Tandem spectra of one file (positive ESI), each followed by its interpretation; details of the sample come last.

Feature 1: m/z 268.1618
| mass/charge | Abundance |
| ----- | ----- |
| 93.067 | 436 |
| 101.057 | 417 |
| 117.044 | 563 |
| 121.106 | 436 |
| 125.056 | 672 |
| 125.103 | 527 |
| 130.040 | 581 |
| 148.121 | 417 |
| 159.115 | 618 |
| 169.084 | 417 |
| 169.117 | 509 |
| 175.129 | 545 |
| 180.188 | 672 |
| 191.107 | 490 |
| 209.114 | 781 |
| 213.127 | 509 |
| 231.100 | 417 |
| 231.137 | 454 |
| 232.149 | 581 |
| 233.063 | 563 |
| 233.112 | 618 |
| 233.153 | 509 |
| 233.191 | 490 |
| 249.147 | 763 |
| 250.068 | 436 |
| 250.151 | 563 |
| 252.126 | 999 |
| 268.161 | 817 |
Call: Tentative composition C15H23O4+. What was isolated is the M+1 isotope of that ion. RT = 184 s

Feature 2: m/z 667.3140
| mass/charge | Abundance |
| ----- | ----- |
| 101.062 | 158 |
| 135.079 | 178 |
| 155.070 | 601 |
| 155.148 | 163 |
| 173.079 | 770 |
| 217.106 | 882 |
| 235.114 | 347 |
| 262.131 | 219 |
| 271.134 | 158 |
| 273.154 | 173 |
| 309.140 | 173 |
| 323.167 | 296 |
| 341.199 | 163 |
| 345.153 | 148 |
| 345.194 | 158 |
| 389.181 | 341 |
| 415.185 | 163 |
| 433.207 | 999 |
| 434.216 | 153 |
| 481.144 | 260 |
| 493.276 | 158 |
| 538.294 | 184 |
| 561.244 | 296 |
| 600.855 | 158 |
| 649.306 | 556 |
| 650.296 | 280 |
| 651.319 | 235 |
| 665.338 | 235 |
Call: Likely formula C30H50O16 ([M+H]+, ion C30H51O16+). Likely class: Carboxylic acids and derivatives. This scan alone may not settle the call. (p = 0.81). RT = 249 s.
Peak assignments: 155.070 = C8H11O3+ | 173.079 = C8H13O4+ | 217.106 = C10H17O5+ | 235.114 = C17H15O+ | 271.134 = C17H19O3+ | 341.199 = C18H29O6+ | 345.153 = C16H25O8+ | 345.194 = C17H29O7+ | 389.181 = C18H29O9+ | 415.185 = C16H31O12+ | 433.207 = C20H33O10+ | 493.276 = C27H41O8+ loss of C3H10O8 | 561.244 = C22H41O16+ loss of C8H10 | 649.306 = C30H49O15+ loss of H2O
Chance of each structure for C30H50O16 [M+H]+: O=C(O)CCCCC(=O)OCCOCCOC(=O)CCCCC(=O)OCCOCCOC(=O)CCCCC(=O)OCCOCCO (in silico): 0.12 | other: 0.88

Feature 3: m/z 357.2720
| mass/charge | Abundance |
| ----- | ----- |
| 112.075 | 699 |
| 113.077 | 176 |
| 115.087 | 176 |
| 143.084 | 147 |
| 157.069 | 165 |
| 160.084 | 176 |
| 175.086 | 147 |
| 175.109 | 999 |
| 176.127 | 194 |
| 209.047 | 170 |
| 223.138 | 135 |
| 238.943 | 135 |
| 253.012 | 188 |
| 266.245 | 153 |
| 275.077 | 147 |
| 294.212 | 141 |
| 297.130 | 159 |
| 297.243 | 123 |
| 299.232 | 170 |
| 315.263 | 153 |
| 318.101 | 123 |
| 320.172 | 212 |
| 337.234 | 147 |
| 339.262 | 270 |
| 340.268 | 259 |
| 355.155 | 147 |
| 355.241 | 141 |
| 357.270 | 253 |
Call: Tentative composition C19H37N2O4+. This scan alone may not settle the call. (p = 0.88). RT = 308 s.
Peak assignments: 112.075 = C6H10NO+ | 115.087 = C5H11N2O+ | 143.084 = C11H11+ | 175.086 = C10H11N2O+ loss of C9H26O3 | 175.109 = C7H15N2O3+ loss of C12H22O | 176.127 = C8H18NO3+ loss of C11H19NO | 297.243 = C18H33O3+ loss of CH4N2O | 299.232 = C16H31N2O3+ loss of C3H6O | 315.263 = C17H35N2O3+ loss of C2H2O | 339.262 = C19H35N2O3+ loss of H2O
Chance of each structure for C19H36N2O4 [M+H]+: 2-(dodecanoylamino)-5-(ethylamino)-5-oxopentanoic acid, CCCCCCCCCCCC(=O)NC(CCC(=O)NCC)C(=O)O: 0.16 | other: 0.84

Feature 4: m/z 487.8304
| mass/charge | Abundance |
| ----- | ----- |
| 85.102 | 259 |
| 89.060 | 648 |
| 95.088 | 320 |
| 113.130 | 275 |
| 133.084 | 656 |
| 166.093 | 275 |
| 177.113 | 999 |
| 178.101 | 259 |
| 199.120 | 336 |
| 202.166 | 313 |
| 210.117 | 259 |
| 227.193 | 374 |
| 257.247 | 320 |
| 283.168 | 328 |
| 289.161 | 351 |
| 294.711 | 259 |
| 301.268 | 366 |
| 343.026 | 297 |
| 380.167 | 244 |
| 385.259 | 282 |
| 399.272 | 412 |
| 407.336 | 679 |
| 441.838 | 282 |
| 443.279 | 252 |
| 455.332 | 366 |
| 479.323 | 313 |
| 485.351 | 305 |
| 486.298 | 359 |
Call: Small ions: 89.060 C4H9O2+, 85.102 C6H13+. Commonly read as 89.060 (polyethylene glycol unit), though other structures fit. RT = 391 s

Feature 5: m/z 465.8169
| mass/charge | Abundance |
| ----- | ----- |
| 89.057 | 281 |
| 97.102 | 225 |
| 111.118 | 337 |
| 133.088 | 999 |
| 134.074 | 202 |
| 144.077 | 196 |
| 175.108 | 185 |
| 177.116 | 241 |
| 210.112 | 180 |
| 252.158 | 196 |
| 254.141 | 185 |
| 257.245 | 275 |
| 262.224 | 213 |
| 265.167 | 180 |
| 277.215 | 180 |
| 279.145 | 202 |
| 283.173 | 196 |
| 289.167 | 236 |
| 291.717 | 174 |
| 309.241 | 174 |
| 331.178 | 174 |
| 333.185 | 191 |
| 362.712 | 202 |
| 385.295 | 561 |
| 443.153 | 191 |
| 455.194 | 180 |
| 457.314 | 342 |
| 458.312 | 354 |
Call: Small ions: 111.118 C8H15+, 97.102 C7H13+. RT = 391 s

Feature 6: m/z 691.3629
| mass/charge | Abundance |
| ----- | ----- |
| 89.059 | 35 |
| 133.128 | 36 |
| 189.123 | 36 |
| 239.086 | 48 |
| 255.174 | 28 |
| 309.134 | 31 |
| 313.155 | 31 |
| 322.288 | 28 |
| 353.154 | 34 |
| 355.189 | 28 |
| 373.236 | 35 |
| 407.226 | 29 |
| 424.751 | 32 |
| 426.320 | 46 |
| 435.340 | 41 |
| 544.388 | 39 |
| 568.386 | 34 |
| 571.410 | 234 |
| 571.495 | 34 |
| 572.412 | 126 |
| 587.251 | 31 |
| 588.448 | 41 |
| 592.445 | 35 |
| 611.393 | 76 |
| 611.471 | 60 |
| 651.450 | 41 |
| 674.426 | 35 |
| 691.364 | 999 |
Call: Losses from the precursor: HPO3 to 611.393. Small ions: 89.059 C4H9O2+. RT = 442 s

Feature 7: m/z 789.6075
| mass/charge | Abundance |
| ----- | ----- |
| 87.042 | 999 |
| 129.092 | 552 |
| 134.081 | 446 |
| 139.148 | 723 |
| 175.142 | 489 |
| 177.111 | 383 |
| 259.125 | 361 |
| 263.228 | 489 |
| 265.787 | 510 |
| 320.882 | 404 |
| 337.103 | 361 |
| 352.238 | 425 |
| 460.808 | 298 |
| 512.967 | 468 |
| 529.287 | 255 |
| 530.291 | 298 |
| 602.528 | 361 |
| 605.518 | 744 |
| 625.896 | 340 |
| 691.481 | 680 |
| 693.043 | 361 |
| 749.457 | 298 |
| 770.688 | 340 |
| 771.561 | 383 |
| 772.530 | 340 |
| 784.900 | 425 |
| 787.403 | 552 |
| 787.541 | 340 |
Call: Small ions: 139.148 C10H19+, 134.081 C5H12NO3+. RT = 471 s

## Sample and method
Organism or sample type: Homo sapiens
Mass spectrometer: maXis
Time: Week 3
Material: skin swab, armpit
Method: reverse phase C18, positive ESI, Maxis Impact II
Clinical group: healthy
Project: Lululemon clothes study
